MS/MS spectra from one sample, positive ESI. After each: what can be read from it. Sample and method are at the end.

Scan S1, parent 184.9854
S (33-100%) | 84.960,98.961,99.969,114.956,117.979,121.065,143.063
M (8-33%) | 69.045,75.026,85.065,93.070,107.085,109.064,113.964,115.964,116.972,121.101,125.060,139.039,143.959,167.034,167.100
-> Likely inorganic or metal-containing ion. (p = 0.80). RT 177 s.

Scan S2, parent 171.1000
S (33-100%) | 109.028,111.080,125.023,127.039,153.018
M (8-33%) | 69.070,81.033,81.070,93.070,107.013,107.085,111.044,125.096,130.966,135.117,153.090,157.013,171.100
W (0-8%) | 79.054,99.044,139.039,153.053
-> Losses from the precursor: H2O to 153.090. Small ions: 127.039 C6H7O3+, 125.096 C8H13O+, 111.080 C7H11O+, 111.044 C6H7O2+, 107.085 C8H11+, 99.044 C5H7O2+, 93.070 C7H9+, 81.070 C6H9+, 81.033 C5H5O+, 79.054 C6H7+, 69.070 C5H9+. No confident formula. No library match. RT 175 s.

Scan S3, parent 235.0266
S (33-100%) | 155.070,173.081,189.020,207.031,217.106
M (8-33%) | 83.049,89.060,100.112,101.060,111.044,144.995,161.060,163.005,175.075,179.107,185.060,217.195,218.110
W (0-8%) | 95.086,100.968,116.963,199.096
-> Losses from the precursor: CO to 207.031, CH2O2 to 189.020, SO3 to 155.070. Small ions: 155.070 C8H11O3+, 111.044 C6H7O2+, 101.060 C5H9O2+, 95.086 C7H11+, 89.060 C4H9O2+, 83.049 C5H7O+. Possible markers: 89.060 (polyethylene glycol unit). No confident formula. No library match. RT 178 s.

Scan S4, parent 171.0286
S (33-100%) | 109.028 [C6H5O2+ loss of CH2O3],111.080,125.023 [C6H5O3+ loss of CH2O2],127.039 [C6H7O3+ loss of CO2],153.018 [C7H5O4+ loss of H2O],153.054,157.013 [C6H5O5+ loss of CH2],171.029 [C7H7O5+ precursor]
M (8-33%) | 69.070,79.054,81.033 [C5H5O+ loss of C2H2O4],81.070,93.070,97.065,107.013,107.085,109.959,111.044,125.060,125.096,130.966,153.091
-> Tentatively Gallic acid, O=C(O)c1cc(O)c(O)c(O)c1 or a related isomer (C7H6O5, [M+H]+). (p = 0.52). RT 180 s.
Structure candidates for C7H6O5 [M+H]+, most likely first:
- 36% Gallic acid, O=C(O)c1cc(O)c(O)c(O)c1
- 4% 7-oxabicyclo[4.2.0]octa-1(6),2,4-triene-4,5,8,8-tetrol, Oc1ccc2c(c1O)OC2(O)O
- 60% none of these

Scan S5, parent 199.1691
S (33-100%) | 69.070 [C5H9+],105.070 [C8H9+ loss of C4H14O2]
M (8-33%) | 74.096,93.070 [C7H9+],96.961,111.117 [C8H15+ loss of C4H8O2],128.951,139.039,140.047,153.054,181.086
W (0-8%) | 67.054 [C5H7+],83.085 [C6H11+],85.028 [C4H5O2+],95.049 [C6H7O+],107.049,111.044,113.964,121.064,135.044,137.059,181.049
-> C12H23O2+; most likely C12H22O2 as [M+H]+. No structure assigned. (p = 0.85). RT 179 s.

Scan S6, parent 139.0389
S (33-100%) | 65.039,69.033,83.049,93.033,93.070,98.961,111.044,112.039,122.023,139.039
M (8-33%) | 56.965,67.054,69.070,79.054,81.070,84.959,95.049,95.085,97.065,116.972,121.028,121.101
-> C7H7O3+; most likely C7H6O3 as [M+H]+. No structure assigned. RT 181 s.

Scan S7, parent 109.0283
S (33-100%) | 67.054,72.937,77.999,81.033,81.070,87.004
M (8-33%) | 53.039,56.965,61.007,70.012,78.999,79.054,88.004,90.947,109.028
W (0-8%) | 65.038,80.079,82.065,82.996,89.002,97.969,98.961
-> Ion formula C6H5O2+; adduct and structure open. Possibly formed in the source. Some main peaks are unassigned, so the spectrum may be mixed. RT 177 s.

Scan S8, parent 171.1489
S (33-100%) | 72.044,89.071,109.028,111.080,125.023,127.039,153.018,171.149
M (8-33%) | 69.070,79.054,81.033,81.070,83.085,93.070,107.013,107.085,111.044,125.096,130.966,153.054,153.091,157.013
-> C9H19N2O+; most likely C9H18N2O as [M+H]+. No structure assigned. RT 177 s.

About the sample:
The study covers: Bacteria, Fungi
Acquired on: Q Exactive Plus
This injection: extract: 50% methanol soak; method: reverse phase LC-MS/MS, Q Exactive Plus; material: wood shavings extract
Data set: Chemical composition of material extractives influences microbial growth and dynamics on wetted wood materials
Keywords: metabolomics, built environment, wood
